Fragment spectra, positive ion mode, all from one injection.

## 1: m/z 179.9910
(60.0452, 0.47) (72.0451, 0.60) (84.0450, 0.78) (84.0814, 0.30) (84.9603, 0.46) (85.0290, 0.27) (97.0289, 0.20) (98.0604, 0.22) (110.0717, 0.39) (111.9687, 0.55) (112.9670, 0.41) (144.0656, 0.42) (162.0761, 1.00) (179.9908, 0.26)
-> Likely inorganic or metal-containing ion. A better scan would help confirm this. It comes off at 0.2 min.

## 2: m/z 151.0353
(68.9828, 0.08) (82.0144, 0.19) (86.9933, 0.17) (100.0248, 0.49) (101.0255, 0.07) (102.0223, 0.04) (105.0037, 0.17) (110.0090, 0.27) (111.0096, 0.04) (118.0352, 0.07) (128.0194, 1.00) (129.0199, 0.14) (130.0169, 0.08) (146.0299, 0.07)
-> Probably not a sample metabolite as such: magnesium adduct ion, MgC5H7N2O2+. It comes off at 0.2 min.

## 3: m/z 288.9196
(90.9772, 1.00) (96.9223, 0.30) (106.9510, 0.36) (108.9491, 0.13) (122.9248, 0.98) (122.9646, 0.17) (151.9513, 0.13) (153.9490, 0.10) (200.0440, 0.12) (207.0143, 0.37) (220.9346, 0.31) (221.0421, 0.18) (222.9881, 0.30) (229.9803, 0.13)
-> Likely inorganic or metal-containing ion. It comes off at 0.2 min.

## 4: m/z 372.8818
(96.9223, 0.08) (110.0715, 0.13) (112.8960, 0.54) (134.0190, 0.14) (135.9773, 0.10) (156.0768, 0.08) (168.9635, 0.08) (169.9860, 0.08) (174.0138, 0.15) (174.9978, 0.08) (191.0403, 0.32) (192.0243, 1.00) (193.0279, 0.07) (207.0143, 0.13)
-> By mass alone: 156.0768 C6H10N3O2+, 110.0715 C5H8N3+. It comes off at 0.2 min.

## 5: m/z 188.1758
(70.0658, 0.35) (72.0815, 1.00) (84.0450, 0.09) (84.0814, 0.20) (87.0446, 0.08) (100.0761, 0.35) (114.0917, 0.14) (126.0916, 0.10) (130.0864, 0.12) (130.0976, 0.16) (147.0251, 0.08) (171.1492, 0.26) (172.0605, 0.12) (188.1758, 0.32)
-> Likely N1-Acetylspermidine, CC(=O)NCCCNCCCCN (C9H21N3O, [M+H]+). It comes off at 0.2 min.
Possible structures for C9H21N3O [M+H]+ (probability): N1-Acetylspermidine, CC(=O)NCCCNCCCCN: 0.75; N8-Acetylspermidine, CC(=O)NCCCCNCCCN: 0.03; none of these: 0.22

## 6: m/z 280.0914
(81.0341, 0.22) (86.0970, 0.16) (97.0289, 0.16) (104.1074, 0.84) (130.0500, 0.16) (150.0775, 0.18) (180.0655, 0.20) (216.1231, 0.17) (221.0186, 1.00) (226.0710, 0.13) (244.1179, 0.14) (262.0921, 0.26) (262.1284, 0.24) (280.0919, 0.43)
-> Tentatively Glycero-3-phosphocholine, C[N+](C)(C)CCOP(=O)([O-])OCC(O)CO (C8H20NO6P, [M+Na]+). It comes off at 0.2 min.
Possible structures for C8H20NO6P [M+Na]+ (probability): Glycero-3-phosphocholine, C[N+](C)(C)CCOP(=O)([O-])OCC(O)CO: 0.59; none of these: 0.41

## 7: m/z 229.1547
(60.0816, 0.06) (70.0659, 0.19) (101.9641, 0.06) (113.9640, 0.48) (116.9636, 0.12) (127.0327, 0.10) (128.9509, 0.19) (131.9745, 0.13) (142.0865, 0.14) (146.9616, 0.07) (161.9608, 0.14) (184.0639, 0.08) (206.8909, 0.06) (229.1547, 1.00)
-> Ion formula probably C11H21N2O3+. A better scan would help confirm this. It comes off at 0.3 min.

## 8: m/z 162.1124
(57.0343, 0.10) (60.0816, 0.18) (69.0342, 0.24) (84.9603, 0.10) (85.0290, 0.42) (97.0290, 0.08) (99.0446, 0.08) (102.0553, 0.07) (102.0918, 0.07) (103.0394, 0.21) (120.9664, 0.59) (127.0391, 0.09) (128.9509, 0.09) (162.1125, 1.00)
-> Ion formula C7H16NO3+; adduct and structure open. It comes off at 0.3 min.

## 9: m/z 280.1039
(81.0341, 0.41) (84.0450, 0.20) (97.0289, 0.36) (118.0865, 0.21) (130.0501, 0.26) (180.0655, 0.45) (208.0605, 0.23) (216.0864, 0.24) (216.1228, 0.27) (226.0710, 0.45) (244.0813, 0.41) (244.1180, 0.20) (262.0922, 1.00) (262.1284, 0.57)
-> By mass alone: 130.0501 C5H8NO3+, 118.0865 C5H12NO2+, 97.0289 C5H5O2+, 84.0450 C4H6NO+, 81.0341 C5H5O+. It comes off at 0.3 min.

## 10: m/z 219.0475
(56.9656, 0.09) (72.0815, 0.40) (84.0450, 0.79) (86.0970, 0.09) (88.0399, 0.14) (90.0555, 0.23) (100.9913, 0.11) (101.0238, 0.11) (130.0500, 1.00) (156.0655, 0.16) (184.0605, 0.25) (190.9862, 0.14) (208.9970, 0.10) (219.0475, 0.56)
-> By mass alone: 88.0399 C3H6NO2+, 84.0450 C4H6NO+. It comes off at 0.3 min.

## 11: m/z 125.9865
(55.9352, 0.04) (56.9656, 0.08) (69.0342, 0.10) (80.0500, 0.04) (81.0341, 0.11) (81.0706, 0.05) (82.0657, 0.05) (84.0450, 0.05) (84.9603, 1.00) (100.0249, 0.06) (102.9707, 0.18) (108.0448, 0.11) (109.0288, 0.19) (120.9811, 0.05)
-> Probably not a sample metabolite as such: calcium adduct ion, CaC3H4NO2+. It comes off at 0.3 min.

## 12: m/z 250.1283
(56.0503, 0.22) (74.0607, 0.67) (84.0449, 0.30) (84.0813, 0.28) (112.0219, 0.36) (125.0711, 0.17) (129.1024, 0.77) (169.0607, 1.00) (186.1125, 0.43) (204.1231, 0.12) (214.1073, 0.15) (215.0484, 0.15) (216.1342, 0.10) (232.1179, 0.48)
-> Ion formula probably C10H20NO6+. It comes off at 0.3 min.
Possible structures for C10H19NO6 [M+H]+ (probability): Conagenin, CC(O)C(C)C(O)C(=O)NC(C)(CO)C(=O)O: 0.10; CC(C)C(NC(=O)CC(O)C(O)CO)C(=O)O (in silico): 0.05; none of these: 0.85

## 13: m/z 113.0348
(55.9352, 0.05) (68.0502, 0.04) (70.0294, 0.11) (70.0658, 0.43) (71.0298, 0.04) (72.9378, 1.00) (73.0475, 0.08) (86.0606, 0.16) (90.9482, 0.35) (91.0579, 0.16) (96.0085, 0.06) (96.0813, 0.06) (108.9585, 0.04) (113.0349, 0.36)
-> Ion formula probably C4H5N2O2+. Some main peaks are unassigned, so the spectrum may be mixed. It comes off at 0.3 min.

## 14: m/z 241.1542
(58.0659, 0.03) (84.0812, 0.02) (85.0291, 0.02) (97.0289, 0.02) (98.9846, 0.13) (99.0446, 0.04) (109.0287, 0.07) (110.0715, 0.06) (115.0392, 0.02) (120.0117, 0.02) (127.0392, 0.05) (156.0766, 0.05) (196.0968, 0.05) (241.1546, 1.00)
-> Ion formula probably C12H21N2O3+. A better scan would help confirm this. It comes off at 0.3 min.

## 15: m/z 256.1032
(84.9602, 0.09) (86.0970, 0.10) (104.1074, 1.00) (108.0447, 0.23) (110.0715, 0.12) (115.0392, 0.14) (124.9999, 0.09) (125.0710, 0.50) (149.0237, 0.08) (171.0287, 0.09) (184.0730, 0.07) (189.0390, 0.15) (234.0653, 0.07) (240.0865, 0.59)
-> Ion formula C8H18NO8+; adduct and structure open. A better scan would help confirm this. It comes off at 0.3 min.

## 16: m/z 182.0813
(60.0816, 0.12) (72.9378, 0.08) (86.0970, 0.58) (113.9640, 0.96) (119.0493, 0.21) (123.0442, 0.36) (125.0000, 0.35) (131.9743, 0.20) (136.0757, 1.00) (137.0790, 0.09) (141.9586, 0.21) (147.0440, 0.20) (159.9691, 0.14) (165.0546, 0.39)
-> Likely Tyrosine, NC(Cc1ccc(O)cc1)C(=O)O (C9H11NO3, [M+H]+). It comes off at 0.4 min.

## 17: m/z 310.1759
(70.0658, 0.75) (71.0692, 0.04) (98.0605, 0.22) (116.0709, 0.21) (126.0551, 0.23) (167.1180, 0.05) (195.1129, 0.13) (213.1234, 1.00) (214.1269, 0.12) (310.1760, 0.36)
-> Likely Pro-Pro-Pro, O=C(O)C1CCCN1C(=O)C1CCCN1C(=O)C1CCCN1 or a close isomer (C15H23N3O4, [M+H]+). It comes off at 0.4 min.
Possible structures for C15H23N3O4 [M+H]+ (probability): Pro-Pro-Pro, O=C(O)C1CCCN1C(=O)C1CCCN1C(=O)C1CCCN1: 0.78; none of these: 0.22

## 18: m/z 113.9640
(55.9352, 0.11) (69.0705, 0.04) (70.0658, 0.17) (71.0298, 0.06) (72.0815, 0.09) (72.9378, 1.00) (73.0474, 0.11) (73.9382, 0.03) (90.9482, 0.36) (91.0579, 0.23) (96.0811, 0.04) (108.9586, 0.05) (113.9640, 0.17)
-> Probably not a sample metabolite as such: iron adduct ion, FeC2H4NO+. It comes off at 0.4 min.

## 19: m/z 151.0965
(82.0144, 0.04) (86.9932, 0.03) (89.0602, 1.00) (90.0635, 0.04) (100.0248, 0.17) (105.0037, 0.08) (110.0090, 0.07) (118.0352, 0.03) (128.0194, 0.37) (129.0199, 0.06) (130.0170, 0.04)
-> Likely Triethylene glycol, OCCOCCOCCO (C6H14O4, [M+H]+). It comes off at 0.4 min.
Possible structures for C6H14O4 [M+H]+ (probability): Triethylene glycol, OCCOCCOCCO: 0.79; none of these: 0.21

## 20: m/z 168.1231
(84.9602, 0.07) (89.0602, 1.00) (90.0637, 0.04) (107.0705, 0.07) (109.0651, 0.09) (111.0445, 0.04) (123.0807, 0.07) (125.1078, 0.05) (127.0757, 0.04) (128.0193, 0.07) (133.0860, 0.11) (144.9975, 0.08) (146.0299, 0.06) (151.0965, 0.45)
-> Likely Triethylene glycol, OCCOCCOCCO (C6H14O4, [M+NH4]+). It comes off at 0.4 min.
Possible structures for C6H14O4 [M+NH4]+ (probability): Triethylene glycol, OCCOCCOCCO: 0.79; none of these: 0.21

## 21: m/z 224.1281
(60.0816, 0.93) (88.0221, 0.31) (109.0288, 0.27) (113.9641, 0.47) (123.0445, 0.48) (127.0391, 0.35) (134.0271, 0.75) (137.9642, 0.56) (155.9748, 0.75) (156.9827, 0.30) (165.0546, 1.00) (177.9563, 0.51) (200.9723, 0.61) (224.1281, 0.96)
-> Ion formula probably C12H18NO3+. Some main peaks are unassigned, so the spectrum may be mixed. It comes off at 0.4 min.

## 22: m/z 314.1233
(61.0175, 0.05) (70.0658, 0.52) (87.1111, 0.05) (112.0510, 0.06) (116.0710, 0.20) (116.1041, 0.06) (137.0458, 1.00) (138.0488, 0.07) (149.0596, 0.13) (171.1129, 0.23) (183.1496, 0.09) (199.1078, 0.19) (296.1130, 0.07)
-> Likely formula C14H19NO7 ([M+H]+, ion C14H20NO7+). A better scan would help confirm this. It comes off at 0.4 min.

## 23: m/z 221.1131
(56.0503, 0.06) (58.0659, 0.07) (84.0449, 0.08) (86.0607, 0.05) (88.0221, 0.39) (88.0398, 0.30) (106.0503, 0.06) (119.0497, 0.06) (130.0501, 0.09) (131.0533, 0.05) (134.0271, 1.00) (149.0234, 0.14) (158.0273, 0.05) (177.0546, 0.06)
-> Ion formula probably C8H17N2O5+. A better scan would help confirm this. Some main peaks are unassigned, so the spectrum may be mixed. It comes off at 0.4 min.

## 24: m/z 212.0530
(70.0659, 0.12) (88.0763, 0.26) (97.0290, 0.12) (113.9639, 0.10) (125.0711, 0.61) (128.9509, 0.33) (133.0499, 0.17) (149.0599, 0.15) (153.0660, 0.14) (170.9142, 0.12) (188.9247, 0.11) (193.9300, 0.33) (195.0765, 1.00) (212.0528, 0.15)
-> Ion formula probably C7H11NNaO5+. A better scan would help confirm this. Some main peaks are unassigned, so the spectrum may be mixed. It comes off at 0.4 min.

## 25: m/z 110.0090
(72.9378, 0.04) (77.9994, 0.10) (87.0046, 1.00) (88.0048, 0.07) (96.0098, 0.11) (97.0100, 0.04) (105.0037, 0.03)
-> Probably not a sample metabolite as such: magnesium adduct ion, MgC3H4NO2+. It comes off at 0.4 min.

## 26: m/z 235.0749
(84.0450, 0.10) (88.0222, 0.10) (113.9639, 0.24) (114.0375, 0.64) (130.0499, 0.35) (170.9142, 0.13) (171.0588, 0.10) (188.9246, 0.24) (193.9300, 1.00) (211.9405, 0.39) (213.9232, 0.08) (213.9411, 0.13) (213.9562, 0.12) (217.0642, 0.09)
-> Ion formula C8H15N2O4S+; adduct and structure open. A better scan would help confirm this. Some main peaks are unassigned, so the spectrum may be mixed. It comes off at 0.4 min.

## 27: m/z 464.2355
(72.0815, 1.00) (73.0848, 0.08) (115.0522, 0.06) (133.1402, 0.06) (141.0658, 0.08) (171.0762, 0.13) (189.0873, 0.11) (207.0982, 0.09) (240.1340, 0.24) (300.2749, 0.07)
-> Likely formula C18H33N5O9 ([M+H]+, ion C18H34N5O9+). It comes off at 0.4 min.

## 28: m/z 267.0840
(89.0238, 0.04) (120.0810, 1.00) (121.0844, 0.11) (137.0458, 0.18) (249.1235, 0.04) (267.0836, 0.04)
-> Tentative formulas, best first: C9H11N6O4+ (46% of fragment height). By mass alone: 137.0458 C5H5N4O+, 120.0810 C8H10N+. It comes off at 0.5 min.

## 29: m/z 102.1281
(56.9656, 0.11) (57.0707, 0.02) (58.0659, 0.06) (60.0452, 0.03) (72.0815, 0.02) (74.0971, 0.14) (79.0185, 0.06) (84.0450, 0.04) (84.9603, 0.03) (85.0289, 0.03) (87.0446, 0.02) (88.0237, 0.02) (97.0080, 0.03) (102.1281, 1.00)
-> Tentatively Triethylamine, CCN(CC)CC (C6H15N, [M+H]+). It comes off at 0.5 min.

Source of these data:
Sample origin: Homo sapiens
Mass spectrometer: Q Exactive
Study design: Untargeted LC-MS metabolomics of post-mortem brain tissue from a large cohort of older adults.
Run details: material: brain tissue
Data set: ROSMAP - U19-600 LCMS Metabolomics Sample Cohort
Tags: brain
